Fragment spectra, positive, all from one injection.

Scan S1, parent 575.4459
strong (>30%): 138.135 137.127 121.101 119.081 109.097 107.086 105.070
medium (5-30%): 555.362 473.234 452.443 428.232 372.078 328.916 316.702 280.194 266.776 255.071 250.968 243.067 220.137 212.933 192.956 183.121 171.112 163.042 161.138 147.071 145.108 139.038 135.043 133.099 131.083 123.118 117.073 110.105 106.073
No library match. No formula scored well. Fragments with one fitting formula: 123.118 C9H15+, 121.101 C9H13+, 119.081 C4H11N2O2+, 107.086 C8H11+, 105.070 C8H9+. RT = 8.2 min

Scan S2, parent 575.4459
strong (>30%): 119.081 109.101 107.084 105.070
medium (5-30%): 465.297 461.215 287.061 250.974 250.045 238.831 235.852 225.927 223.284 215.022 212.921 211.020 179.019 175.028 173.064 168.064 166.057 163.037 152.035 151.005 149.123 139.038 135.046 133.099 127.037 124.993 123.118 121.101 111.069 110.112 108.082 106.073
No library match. No formula scored well. Fragments with one fitting formula: 123.118 C9H15+, 121.101 C9H13+, 119.081 C4H11N2O2+, 108.082 C7H10N+, 105.070 C8H9+. RT = 8.3 min

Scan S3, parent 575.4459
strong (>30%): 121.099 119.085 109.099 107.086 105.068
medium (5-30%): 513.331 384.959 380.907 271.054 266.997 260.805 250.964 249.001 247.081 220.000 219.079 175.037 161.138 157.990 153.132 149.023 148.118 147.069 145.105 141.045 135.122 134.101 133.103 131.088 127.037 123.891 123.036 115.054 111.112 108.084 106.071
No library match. No formula scored well. Fragments with one fitting formula: 119.085 C9H11+, 115.054 C9H7+, 107.086 C8H11+. RT = 8.3 min

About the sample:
Sample origin: Tasmannia piperita
Mass spectrometer: Xevo G2 XS Tof
Preparation in this study: Plant extract analysed by UPLC-QTOF (Xevo G2 XS) in data-dependent acquisition mode.
This injection: material: plant extract
Dataset: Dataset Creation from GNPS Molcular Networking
